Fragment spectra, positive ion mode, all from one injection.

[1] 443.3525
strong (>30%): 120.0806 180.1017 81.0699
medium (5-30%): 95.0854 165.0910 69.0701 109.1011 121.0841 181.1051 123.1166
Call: Small ions: 123.1166 C9H15+, 120.0806 C8H10N+, 109.1011 C8H13+, 95.0854 C7H11+, 81.0699 C6H9+, 69.0701 C5H9+. RT 492 s.

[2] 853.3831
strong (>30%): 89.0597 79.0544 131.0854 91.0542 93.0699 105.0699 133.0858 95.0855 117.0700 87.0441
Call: Small ions: 131.0854 C10H11+, 117.0700 C9H9+, 105.0699 C8H9+, 95.0855 C7H11+, 93.0699 C7H9+, 91.0542 C7H7+, 89.0597 C4H9O2+, 87.0441 C4H7O2+, 79.0544 C6H7+. RT 372 s.

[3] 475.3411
strong (>30%): 165.0910 [C10H13O2+]
medium (5-30%): 205.1223 [C13H17O2+] 203.1063 [C13H15O2+] 439.3204 [C29H43O3+ loss of 2 H2O] 57.0703 [C4H9+] 95.0855 [C7H11+] 109.1011 [C8H13+] 81.0700 [C6H9+] 89.0597 149.0961 [C10H13O+]
Call: Ion C29H47O5+, likely [M+H]+ of C29H46O5; structure open. Class: Prenol lipids. RT 374 s.

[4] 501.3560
strong (>30%): 501.3538 [C31H49O5+ precursor]
medium (5-30%): 87.0441 [C4H7O2+] 95.0854 [C7H11+] 89.0597 81.0700 [C6H9+] 71.0858 [C5H11+] 93.0698 [C7H9+] 121.1011 [C9H13+] 109.1012 [C8H13+] 67.0545 [C5H7+]
Call: Best ion formula, uncertain: C31H49O5+. RT 419 s.

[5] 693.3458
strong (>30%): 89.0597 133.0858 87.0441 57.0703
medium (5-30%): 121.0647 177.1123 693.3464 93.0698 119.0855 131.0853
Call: Formula candidates: C36H53O13+ (100% of fragment height). Top candidate: [M+H]+ of C36H52O13. Under C36H53O13+: main product ions: 177.1123 C8H17O4+, 131.0853 C10H11+, 121.0647 C8H9O+, 119.0855 C9H11+, 93.0698 C7H9+, 89.0597 C4H9O2+, 87.0441 C4H7O2+, 57.0703 C4H9+. RT 372 s.

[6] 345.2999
strong (>30%): 283.2624 [C18H35O2+ loss of C2H6O2]
medium (5-30%): 89.0596 133.0858 57.0703 [C4H9+] 284.2655 71.0857 [C5H11+] 95.0854 [C7H11+]
weak (<5%): 85.1012 [C6H13+] 327.2004 81.0700
Call: Tentatively 2-(2-hydroxyethoxy)ethyl hexadecanoate, CCCCCCCCCCCCCCCC(=O)OCCOCCO or a related isomer (C20H40O4, [M+H]+). Class: Fatty Acyls. RT 485 s.
Candidates for C20H40O4 [M+H]+, with the chance of each: 2-(2-hydroxyethoxy)ethyl hexadecanoate, CCCCCCCCCCCCCCCC(=O)OCCOCCO, p=53%; not listed, p=47%

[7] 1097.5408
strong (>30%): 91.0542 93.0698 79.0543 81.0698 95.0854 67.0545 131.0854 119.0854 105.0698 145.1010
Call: Small ions: 145.1010 C11H13+, 131.0854 C10H11+, 119.0854 C9H11+, 105.0698 C8H9+, 95.0854 C7H11+, 93.0698 C7H9+, 91.0542 C7H7+, 81.0698 C6H9+, 79.0543 C6H7+, 67.0545 C5H7+. RT 441 s.

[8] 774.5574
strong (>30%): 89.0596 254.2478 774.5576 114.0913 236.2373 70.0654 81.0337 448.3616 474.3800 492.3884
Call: Small ions: 89.0596 C4H9O2+, 81.0337 C5H5O+, 70.0654 C4H8N+. RT 323 s.

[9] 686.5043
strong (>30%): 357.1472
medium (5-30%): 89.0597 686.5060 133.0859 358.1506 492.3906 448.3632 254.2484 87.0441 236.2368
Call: Small ions: 89.0597 C4H9O2+, 87.0441 C4H7O2+. RT 324 s.

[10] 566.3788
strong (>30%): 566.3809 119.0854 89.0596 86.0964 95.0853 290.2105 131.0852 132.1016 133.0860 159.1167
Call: Formula candidates: C28H57NO8P+ (100% of fragment height); C30H52N3O7+ (100% of fragment height). Top candidate: [M+H]+ of C28H56NO8P. Under C28H57NO8P+: assigned ions: 290.2105 C18H28NO2+, 159.1167 C12H15+, 132.1016 C6H14NO2+, 131.0852 C10H11+, 119.0854 C9H11+, 95.0853 C7H11+, 86.0964 C5H12N+. RT 342 s.

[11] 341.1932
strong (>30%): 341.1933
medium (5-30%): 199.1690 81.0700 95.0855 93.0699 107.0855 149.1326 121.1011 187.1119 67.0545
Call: Small ions: 149.1326 C11H17+, 121.1011 C9H13+, 107.0855 C8H11+, 95.0855 C7H11+, 93.0699 C7H9+, 81.0700 C6H9+, 67.0545 C5H7+. RT 353 s.

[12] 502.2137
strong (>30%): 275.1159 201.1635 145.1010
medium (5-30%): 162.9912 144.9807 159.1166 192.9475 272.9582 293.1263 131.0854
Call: Small ions: 159.1166 C12H15+, 145.1010 C11H13+, 131.0854 C10H11+. RT 346 s.

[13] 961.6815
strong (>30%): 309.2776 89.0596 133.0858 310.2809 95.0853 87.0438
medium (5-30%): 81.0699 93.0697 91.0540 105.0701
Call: Small ions: 105.0701 C8H9+, 95.0853 C7H11+, 93.0697 C7H9+, 91.0540 C7H7+, 89.0596 C4H9O2+, 87.0438 C4H7O2+, 81.0699 C6H9+. RT 473 s.

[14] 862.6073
strong (>30%): 81.0336 [C5H5O+] 89.0597 [C4H9O2+] 79.0543 [C6H7+] 91.0541 [C7H7+] 83.0492 [C5H7O+] 95.0491 [C6H7O+] 93.0699 [C7H9+] 131.0854 [C10H11+] 236.2375 [C16H30N+] 105.0697 [C8H9+]
Call: Ion C42H88NO16+, likely [2M+NH4]+ of C21H42O8; structure open. This ion alone may not settle the call. RT 325 s.

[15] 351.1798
strong (>30%): 197.0806 [C10H13O4+] 89.0596 [C4H9O2+]
medium (5-30%): 235.0966 [C13H15O4+] 333.1699 [C19H25O5+ loss of H2O] 71.0858 [C5H11+] 151.0753 [C9H11O2+] 133.0859 93.0697 [C7H9+] 351.1798 [C19H27O6+ precursor] 57.0704 [C4H9+]
Call: Ion C19H27O6+, likely [M+H]+ of C19H26O6; structure open. RT 323 s.

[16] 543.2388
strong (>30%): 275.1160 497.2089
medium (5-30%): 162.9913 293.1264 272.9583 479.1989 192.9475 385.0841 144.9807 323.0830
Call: No confident match or formula. RT 347 s.

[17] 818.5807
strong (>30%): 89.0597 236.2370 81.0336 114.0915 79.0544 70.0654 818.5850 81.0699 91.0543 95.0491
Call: Small ions: 114.0915 C6H12NO+, 91.0543 C7H7+, 89.0597 C4H9O2+, 81.0699 C6H9+, 81.0336 C5H5O+, 79.0544 C6H7+, 70.0654 C4H8N+. RT 327 s.

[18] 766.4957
strong (>30%): 89.0597 [C4H9O2+] 133.0858 87.0441 [C4H7O2+] 103.0389 [C4H7O3+]
medium (5-30%): 57.0703 [C4H9+] 177.1122 [C8H17O4+] 71.0858 [C5H11+] 73.0650 [C4H9O+] 131.0703 [C6H11O3+] 73.0286 [C3H5O2+]
Call: Ion C38H72NO14+, likely [M+NH4]+ of C38H68O14; structure open. A better scan would help confirm this. RT 380 s.
Candidates for C38H68O14 [M+NH4]+, with the chance of each: CCCCCCCCc1ccc(OCCOCCOCCOCCOCCOCCOCCOCCOCCOCCOCCOCC(=O)O)cc1, p=12%; CC(C)(C)CC(C)(C)c1ccc(OCCOCCOCCOCCOCCOCCOCCOCCOCCOCCOCCOCC(=O)O)cc1 (in silico), p=12%; not listed, p=76%

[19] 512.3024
strong (>30%): 151.0754 [C9H11O2+] 126.0219 [C2H8NO3S+]
medium (5-30%): 191.1066 [C12H15O2+] 175.1115 [C12H15O+] 95.0856 [C7H11+] 73.0651 [C4H9O+] 81.0700 [C6H9+] 189.1275 [C13H17O+] 89.0597 109.1011 [C8H13+]
Call: Ion C27H46NO6S+, likely [M+H]+ of C27H45NO6S; structure open. RT 322 s.
Candidates for C27H45NO6S [M+H]+, with the chance of each: Cc1c(O)cc2c(c1C)OC(C)(CCCC(C)CCCC(C)CCC(=O)NCCS(=O)(=O)O)CC2 (in silico), p=17%; not listed, p=83%

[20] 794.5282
strong (>30%): 73.0286 [C3H5O2+] 89.0597 [C4H9O2+] 71.0858 [C5H11+]
medium (5-30%): 133.0858 87.0440 [C4H7O2+] 85.1012 [C6H13+] 57.0703 [C4H9+] 247.2053 [C17H27O+] 291.2311 [C19H31O2+] 121.0647 [C8H9O+]
Call: Tentatively CCCCCCCCCc1ccc(OCCOCCOCCOCCOCCOCCOCCOCCOCCOCCOCCOCCC(=O)O)cc1 or a related isomer (C40H72O14, [M+NH4]+). RT 423 s.
Candidates for C40H72O14 [M+NH4]+, with the chance of each: CCCCCCCCCc1ccc(OCCOCCOCCOCCOCCOCCOCCOCCOCCOCCOCCOCCC(=O)O)cc1, p=20%; CCCCCCCCCc1ccc(OCCOCCOCCOCCOCCOCCOCCOCCOCCOCCOCCOCC(=O)OC)cc1, p=5%; CCCCCCCCCc1ccc(OCCOCCOCCOCCOCCOCCOCCOCCOCCOCCOCCOCCOC=O)cc1 (in silico), p=3%; not listed, p=72%

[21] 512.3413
strong (>30%): 199.1690 [C12H23O2+] 171.1378 [C10H19O2+]
medium (5-30%): 339.2893 [C21H39O3+] 89.0596 [C4H9O2+] 103.0389 [C4H7O3+] 133.0858 95.0855 [C7H11+] 340.2929 81.0699 [C6H9+] 57.0703 [C4H9+]
Call: Ion C24H50NO10+, likely [M+NH4]+ of C24H46O10; structure open. RT 357 s.
Candidates for C24H46O10 [M+NH4]+, with the chance of each: CCCCCCCCCC(=O)OCCOCCOCCOCCOCCOCCOCC(=O)O, p=17%; CCCCCCCCCC(=O)OCCOCC(OCCO)C1OCC(OCCO)C1OCCO (in silico), p=9%; not listed, p=74%

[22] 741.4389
strong (>30%): 741.4395 [C37H66NaO13+ precursor] 89.0597 [C4H9O2+] 87.0440 [C4H7O2+]
medium (5-30%): 133.0859 71.0858 [C5H11+] 81.0700 [C6H9+] 683.4362 93.0697 [C7H9+] 57.0703 [C4H9+] 95.0854 [C7H11+]
Call: Ion C37H66NaO13+, likely [M+Na]+ of C37H66O13; structure open. A better scan would help confirm this. RT 401 s.
Candidates for C37H66O13 [M+Na]+, with the chance of each: CCCCCCCCCc1ccc(OCCOCCOCCOCCOCCOCCOCCOCCOCCOCCOCC(=O)O)cc1, p=36%; CCC(C)CCC(CC)c1ccc(OCCOCCOCCOCCOCCOCCOCCOCCOCCOCCOCC(=O)O)cc1, p=4%; not listed, p=60%

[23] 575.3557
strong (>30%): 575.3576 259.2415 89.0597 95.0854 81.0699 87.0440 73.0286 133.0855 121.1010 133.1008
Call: Formula candidates: C33H51O8+ (100% of fragment height). Under C33H51O8+: fragments: 259.2415 C19H31+, 121.1010 C9H13+, 95.0854 C7H11+, 87.0440 C4H7O2+, 81.0699 C6H9+, 73.0286 C3H5O2+. RT 438 s.

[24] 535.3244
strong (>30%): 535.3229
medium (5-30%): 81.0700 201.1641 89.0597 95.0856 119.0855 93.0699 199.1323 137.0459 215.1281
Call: Small ions: 119.0855 C9H11+, 95.0856 C7H11+, 93.0699 C7H9+, 89.0597 C4H9O2+, 81.0700 C6H9+. RT 325 s.

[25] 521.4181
strong (>30%): 69.0701 [C5H9+] 347.2943 [C23H39O2+] 139.1115 [C9H15O+] 95.0854 [C7H11+] 81.0699 [C6H9+] 121.1010 [C9H13+] 89.0596
medium (5-30%): 109.1011 [C8H13+] 93.0698 [C7H9+] 133.1010
Call: Ion C32H57O5+, likely [M+H]+ of C32H56O5; structure open. RT 441 s.

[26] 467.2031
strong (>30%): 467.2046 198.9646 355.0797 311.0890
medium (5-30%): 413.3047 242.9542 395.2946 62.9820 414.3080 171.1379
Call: Formula candidates: C20H36O10P+ (65% of fragment height). RT 346 s.

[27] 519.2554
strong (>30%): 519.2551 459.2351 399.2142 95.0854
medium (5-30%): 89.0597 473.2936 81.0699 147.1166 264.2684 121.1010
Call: Neutral losses: C2H4O2 to 459.2351. Small ions: 147.1166 C11H15+, 121.1010 C9H13+, 95.0854 C7H11+, 89.0597 C4H9O2+, 81.0699 C6H9+. RT 350 s.

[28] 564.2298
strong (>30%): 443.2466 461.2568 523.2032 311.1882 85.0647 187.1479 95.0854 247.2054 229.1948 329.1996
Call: Small ions: 95.0854 C7H11+. RT 338 s.

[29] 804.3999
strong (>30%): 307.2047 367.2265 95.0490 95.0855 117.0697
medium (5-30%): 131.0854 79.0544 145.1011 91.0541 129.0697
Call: Small ions: 145.1011 C11H13+, 131.0854 C10H11+, 129.0697 C10H9+, 117.0697 C9H9+, 95.0855 C7H11+, 91.0541 C7H7+, 79.0544 C6H7+. RT 348 s.

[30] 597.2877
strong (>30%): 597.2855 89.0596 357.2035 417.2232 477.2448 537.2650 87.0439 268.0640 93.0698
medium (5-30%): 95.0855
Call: Neutral losses: C2H4O2 to 537.2650, C6H12O6 to 417.2232. Small ions: 95.0855 C7H11+, 93.0698 C7H9+, 89.0596 C4H9O2+, 87.0439 C4H7O2+. RT 334 s.

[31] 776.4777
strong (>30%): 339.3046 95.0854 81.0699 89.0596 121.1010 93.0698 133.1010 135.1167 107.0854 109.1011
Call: Small ions: 135.1167 C10H15+, 121.1010 C9H13+, 109.1011 C8H13+, 107.0854 C8H11+, 95.0854 C7H11+, 93.0698 C7H9+, 89.0596 C4H9O2+, 81.0699 C6H9+. RT 450 s.

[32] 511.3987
strong (>30%): 115.0752 [C6H11O2+] 255.2314 [C16H31O2+] 89.0596 101.0596 [C5H9O2+] 227.2002 [C14H27O2+] 95.0854 [C7H11+] 81.0699 [C6H9+] 133.0858
medium (5-30%): 67.0545 [C5H7+] 57.0703 [C4H9+]
Call: Best ion formula, uncertain: C30H55O6+. RT 445 s.

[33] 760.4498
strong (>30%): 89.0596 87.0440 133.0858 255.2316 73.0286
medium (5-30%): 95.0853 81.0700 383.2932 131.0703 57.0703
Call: Small ions: 131.0703 C6H11O3+, 95.0853 C7H11+, 89.0596 C4H9O2+, 87.0440 C4H7O2+, 81.0700 C6H9+, 73.0286 C3H5O2+, 57.0703 C4H9+. RT 434 s.

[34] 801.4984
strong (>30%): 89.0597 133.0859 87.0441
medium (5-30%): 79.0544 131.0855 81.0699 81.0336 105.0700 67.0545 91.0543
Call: Small ions: 131.0855 C10H11+, 105.0700 C8H9+, 91.0543 C7H7+, 89.0597 C4H9O2+, 87.0441 C4H7O2+, 81.0699 C6H9+, 81.0336 C5H5O+, 79.0544 C6H7+, 67.0545 C5H7+. RT 378 s.

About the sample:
Source: Homo sapiens
Mass spectrometer: Q Exactive
Study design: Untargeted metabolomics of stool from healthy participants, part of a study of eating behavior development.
Material: stool
Clinical group: healthy
Extract: ethanol-water (9:1)
Method: C18 RP-UHPLC, Q Exactive, positive mode
Data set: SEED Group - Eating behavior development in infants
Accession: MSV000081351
